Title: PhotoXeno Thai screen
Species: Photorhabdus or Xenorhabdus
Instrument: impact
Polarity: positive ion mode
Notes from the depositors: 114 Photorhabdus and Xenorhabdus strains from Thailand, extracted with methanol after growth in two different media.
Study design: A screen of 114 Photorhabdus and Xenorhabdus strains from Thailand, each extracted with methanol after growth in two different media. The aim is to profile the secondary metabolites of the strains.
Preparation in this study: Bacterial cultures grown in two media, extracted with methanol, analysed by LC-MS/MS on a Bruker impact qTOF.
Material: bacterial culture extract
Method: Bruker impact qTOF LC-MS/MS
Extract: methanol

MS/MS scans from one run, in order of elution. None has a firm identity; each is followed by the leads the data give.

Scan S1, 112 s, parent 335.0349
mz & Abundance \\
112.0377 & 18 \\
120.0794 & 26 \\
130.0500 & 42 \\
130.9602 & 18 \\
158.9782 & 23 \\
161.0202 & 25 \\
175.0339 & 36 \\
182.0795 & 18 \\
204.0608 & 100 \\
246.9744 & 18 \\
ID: Tentative formulas, best first: C11H15N2O6S2+ 0.27; C14H12ClN4O2S+ 0.10. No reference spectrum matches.

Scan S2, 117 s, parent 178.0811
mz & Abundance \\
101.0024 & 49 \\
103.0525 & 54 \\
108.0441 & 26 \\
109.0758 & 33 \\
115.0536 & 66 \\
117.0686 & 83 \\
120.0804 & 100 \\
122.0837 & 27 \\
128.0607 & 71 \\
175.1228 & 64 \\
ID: No confident formula. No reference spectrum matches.

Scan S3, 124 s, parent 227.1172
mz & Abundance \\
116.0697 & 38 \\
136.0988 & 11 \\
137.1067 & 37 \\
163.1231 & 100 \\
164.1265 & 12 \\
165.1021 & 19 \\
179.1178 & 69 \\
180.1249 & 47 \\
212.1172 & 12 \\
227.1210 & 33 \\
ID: No confident formula. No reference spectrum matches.

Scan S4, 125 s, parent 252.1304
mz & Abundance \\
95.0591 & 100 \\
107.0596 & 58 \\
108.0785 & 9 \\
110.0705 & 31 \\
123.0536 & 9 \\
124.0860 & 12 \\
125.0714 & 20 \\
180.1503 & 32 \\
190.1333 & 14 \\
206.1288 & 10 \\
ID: Tentative formulas, best first: C12H18N3O3+ 0.65. Top candidate: [M+H]+ of C12H17N3O3. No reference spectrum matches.

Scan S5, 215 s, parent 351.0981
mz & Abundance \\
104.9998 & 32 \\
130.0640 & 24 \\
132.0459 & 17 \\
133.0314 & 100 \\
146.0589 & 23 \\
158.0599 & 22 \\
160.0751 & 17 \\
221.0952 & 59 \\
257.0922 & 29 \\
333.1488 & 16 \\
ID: Likely calcium adduct ion: CaC17H24O3Cl+.

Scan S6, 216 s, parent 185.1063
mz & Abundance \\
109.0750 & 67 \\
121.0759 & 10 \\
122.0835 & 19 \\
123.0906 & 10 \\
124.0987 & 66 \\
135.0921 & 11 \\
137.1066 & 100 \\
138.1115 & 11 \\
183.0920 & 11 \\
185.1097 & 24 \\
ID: Best ion formula, uncertain: C12H13N2+.

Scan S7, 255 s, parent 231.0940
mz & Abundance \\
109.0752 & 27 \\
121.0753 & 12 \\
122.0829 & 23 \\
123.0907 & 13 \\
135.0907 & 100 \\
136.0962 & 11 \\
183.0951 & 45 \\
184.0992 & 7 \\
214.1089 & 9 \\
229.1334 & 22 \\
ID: Best ion formula, uncertain: C13H15N2S+.

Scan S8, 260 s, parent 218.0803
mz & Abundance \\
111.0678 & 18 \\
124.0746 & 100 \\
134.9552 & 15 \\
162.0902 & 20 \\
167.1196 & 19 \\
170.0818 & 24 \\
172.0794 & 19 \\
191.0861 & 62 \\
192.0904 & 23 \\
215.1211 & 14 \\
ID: No confident formula. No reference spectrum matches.

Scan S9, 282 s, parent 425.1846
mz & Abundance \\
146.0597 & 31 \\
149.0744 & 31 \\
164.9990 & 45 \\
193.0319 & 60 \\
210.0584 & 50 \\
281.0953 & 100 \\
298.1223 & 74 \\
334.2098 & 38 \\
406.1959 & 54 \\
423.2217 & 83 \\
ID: No confident formula. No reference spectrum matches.

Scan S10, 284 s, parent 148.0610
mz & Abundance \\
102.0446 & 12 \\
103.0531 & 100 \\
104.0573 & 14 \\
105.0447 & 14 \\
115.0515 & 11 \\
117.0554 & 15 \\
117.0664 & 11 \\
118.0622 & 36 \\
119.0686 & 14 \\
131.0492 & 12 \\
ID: No confident formula. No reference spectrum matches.

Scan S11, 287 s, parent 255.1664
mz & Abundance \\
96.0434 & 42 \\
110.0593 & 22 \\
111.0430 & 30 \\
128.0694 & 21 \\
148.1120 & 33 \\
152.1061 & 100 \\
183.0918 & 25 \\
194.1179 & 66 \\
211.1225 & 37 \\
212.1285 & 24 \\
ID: Tentative formulas, best first: C13H23N2O3+ 0.12. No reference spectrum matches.

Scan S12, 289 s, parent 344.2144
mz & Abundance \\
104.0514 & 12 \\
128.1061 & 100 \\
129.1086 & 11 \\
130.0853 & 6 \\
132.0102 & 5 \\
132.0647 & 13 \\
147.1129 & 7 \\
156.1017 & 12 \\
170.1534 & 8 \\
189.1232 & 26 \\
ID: Tentative formulas, best first: C16H30N3O5+ 0.11. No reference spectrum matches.

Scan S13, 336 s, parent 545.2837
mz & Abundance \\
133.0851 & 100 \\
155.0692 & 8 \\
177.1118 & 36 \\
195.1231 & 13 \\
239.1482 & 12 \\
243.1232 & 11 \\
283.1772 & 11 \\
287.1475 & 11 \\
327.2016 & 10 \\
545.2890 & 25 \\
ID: Tentative formulas, best first: C27H46O9P+ 0.26. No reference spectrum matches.

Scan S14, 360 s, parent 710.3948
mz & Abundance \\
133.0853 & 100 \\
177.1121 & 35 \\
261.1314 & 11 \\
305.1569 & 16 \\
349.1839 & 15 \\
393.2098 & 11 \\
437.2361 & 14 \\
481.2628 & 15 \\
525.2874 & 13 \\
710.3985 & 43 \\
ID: Tentative formulas, best first: C33H60NO15+ 0.16. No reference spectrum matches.

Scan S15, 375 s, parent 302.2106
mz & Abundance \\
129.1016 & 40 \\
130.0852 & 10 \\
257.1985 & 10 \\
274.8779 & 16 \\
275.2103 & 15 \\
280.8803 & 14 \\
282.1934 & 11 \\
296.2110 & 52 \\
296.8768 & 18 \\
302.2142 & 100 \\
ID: No confident formula. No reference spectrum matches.

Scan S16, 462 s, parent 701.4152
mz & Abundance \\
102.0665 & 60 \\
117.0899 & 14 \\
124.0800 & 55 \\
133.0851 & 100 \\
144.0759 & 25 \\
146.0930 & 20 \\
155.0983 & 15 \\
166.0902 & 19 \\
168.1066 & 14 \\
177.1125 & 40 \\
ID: Tentative formulas, best first: C42H55F2N4O3+ 0.25. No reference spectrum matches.

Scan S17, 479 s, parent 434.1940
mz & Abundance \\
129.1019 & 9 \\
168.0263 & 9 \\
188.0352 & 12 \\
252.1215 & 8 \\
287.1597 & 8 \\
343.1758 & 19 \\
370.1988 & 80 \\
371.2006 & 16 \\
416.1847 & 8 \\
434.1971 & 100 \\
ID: Tentative formulas, best first: C18H32N3O7S+ 0.18. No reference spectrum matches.

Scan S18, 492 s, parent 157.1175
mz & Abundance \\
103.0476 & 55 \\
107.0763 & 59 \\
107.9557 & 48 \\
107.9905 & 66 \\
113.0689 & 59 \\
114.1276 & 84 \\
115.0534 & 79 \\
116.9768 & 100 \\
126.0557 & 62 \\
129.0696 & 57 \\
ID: No confident formula. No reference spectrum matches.

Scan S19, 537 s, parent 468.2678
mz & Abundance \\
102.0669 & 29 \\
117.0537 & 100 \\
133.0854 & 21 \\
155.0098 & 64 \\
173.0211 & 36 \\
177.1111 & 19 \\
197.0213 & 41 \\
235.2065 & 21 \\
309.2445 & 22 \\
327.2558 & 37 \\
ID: By mass alone: 117.0537 C5H9O3+. No confident formula. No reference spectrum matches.

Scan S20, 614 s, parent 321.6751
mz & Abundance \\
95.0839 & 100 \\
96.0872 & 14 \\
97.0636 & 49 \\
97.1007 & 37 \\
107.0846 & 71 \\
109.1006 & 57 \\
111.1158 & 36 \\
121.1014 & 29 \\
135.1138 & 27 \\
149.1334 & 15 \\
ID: By mass alone: 121.1014 C9H13+, 111.1158 C8H15+, 97.1007 C7H13+. No confident formula. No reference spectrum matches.

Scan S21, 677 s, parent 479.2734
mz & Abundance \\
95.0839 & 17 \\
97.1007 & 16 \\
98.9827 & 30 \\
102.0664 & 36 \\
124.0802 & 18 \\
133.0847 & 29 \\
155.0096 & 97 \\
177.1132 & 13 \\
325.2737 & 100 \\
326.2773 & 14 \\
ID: Best ion formula, uncertain: C23H44O8P+.

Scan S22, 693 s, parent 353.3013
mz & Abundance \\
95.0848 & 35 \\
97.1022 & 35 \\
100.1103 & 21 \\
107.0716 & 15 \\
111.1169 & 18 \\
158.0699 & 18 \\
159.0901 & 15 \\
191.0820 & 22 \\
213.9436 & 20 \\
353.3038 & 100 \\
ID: By mass alone: 111.1169 C8H15+, 100.1103 C6H14N+, 97.1022 C7H13+. No confident formula. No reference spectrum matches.
